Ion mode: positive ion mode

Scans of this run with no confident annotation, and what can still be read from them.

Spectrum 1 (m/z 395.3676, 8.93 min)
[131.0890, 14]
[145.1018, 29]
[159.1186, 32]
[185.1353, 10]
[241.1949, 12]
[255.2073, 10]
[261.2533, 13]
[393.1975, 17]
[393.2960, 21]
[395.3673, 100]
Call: Tentative composition C29H47+. This scan alone may not settle the call.

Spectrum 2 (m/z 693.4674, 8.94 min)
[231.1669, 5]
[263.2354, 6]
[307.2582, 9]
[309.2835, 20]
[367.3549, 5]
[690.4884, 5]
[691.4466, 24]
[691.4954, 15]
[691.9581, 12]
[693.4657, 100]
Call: No confident match or formula.

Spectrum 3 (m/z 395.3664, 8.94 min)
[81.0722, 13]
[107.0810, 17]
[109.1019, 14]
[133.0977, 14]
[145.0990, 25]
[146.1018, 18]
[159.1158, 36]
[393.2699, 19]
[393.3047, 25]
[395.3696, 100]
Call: Fragments with one fitting formula: 159.1158 C12H15+, 107.0810 C3H11N2O2+.

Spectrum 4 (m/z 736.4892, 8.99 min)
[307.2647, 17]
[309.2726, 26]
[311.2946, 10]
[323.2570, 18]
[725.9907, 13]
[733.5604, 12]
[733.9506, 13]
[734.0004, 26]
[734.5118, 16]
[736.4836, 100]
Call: Tentative composition C39H72NNaO8P+.

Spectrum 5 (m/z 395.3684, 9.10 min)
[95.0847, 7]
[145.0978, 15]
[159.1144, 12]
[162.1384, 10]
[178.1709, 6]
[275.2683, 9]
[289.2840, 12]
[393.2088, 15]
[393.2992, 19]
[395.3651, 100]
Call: Composition C29H47+; not identified further. This scan alone may not settle the call.

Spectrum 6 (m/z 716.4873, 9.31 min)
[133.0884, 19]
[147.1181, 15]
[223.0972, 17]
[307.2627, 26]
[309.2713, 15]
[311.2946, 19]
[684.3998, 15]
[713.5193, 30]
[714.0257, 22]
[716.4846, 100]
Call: Tentative composition C38H71NO9P+. This scan alone may not settle the call.

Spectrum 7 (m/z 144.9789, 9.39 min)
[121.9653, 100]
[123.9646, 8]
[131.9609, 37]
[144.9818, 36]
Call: Likely inorganic or metal-containing ion. This scan alone may not settle the call. (p = 0.78)

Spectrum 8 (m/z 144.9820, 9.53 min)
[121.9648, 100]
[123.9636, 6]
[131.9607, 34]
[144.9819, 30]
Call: Likely inorganic or metal-containing ion. (p = 0.80)

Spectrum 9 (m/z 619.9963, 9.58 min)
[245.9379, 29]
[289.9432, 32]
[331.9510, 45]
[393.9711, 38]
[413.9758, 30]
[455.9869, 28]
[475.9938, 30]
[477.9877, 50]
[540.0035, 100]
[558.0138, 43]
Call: Likely inorganic or metal-containing ion. (p = 0.80)

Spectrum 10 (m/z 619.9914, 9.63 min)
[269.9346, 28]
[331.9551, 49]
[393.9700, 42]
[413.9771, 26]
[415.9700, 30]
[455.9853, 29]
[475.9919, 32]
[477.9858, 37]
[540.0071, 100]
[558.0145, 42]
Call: Likely inorganic or metal-containing ion. (p = 0.80)

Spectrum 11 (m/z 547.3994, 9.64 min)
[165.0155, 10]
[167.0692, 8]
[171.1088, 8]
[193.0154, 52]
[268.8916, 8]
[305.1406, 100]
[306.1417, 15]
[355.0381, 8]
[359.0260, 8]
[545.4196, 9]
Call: Likely formula C33H54O6 ([M+H]+, ion C33H55O6+).

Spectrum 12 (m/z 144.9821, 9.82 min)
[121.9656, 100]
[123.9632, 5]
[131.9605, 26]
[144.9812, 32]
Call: Likely inorganic or metal-containing ion. (p = 0.80)

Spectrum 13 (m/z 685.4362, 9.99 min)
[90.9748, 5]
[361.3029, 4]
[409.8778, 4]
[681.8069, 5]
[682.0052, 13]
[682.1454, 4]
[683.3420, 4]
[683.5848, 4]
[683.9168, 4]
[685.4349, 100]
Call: Composition C42H63NaO4P+; not identified further. Another ion of the same compound would help confirm this.

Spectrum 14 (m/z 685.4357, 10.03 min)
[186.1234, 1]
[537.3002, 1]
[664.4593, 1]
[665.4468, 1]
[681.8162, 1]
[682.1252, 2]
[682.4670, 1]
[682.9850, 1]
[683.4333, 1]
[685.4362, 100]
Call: Tentative composition C42H63NaO4P+. Another ion of the same compound would help confirm this.

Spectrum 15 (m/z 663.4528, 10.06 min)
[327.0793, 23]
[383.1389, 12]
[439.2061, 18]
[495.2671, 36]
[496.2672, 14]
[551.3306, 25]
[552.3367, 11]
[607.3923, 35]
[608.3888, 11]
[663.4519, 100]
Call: Composition C42H64O4P+; not identified further. This scan alone may not settle the call.

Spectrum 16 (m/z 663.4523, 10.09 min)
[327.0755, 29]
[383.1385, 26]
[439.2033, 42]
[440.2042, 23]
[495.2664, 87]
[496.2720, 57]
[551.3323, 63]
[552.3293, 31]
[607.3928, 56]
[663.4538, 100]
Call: Composition C42H64O4P+; not identified further. This scan alone may not settle the call.

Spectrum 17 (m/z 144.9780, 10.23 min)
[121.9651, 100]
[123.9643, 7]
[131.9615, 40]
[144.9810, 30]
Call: Likely inorganic or metal-containing ion. (p = 0.80)

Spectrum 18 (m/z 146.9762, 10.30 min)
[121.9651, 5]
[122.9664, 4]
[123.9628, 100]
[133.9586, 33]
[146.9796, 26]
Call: Likely inorganic or metal-containing ion. (p = 0.80)

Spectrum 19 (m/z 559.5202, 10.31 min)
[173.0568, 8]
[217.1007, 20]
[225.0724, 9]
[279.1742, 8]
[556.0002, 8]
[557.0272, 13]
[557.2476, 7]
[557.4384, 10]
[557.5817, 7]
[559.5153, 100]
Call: Tentative composition C34H68N2NaO2+. Another ion of the same compound would help confirm this.

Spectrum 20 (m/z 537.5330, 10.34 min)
[93.0682, 10]
[172.1032, 8]
[279.7698, 10]
[281.1417, 8]
[281.2945, 27] = C18H37N2+
[282.2777, 100] = C18H36NO+
[282.3423, 7]
[283.2831, 16]
[534.5333, 14]
[537.5305, 49] = precursor
Call: Tentatively N-[2-(hexadecanoylamino)ethyl]hexadecanamide, CCCCCCCCCCCCCCCC(=O)NCCNC(=O)CCCCCCCCCCCCCCC or a related isomer (C34H68N2O2, [M+H]+). Likely class: Fatty Acyls. This scan alone may not settle the call. (p = 0.59).
Candidates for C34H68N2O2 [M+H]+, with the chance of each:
N-[2-(hexadecanoylamino)ethyl]hexadecanamide, CCCCCCCCCCCCCCCC(=O)NCCNC(=O)CCCCCCCCCCCCCCC (0.59)
other (0.41)

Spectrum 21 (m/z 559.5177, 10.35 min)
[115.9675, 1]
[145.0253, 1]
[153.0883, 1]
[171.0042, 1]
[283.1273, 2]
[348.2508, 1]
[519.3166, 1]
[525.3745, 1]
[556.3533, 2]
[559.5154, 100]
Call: Composition C34H68N2NaO2+; not identified further. Another ion of the same compound would help confirm this.

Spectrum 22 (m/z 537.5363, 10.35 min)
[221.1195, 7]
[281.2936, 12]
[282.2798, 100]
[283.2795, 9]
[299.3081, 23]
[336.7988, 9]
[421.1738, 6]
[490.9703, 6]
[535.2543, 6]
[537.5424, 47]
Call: Composition C34H69N2O2+; not identified further. This scan alone may not settle the call.

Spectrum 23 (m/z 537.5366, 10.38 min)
[173.0741, 3]
[251.0931, 3]
[260.0901, 3]
[281.2956, 12]
[282.2786, 100] = C18H36NO+
[283.2828, 18]
[299.3083, 24]
[300.2983, 4]
[535.2935, 6]
[537.5359, 68] = precursor
Call: Tentatively N-[2-(hexadecanoylamino)ethyl]hexadecanamide, CCCCCCCCCCCCCCCC(=O)NCCNC(=O)CCCCCCCCCCCCCCC or a related isomer (C34H68N2O2, [M+H]+). Likely class: Fatty Acyls. (p = 0.68).
Candidates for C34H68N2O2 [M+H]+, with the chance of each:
N-[2-(hexadecanoylamino)ethyl]hexadecanamide, CCCCCCCCCCCCCCCC(=O)NCCNC(=O)CCCCCCCCCCCCCCC (0.68)
other (0.32)
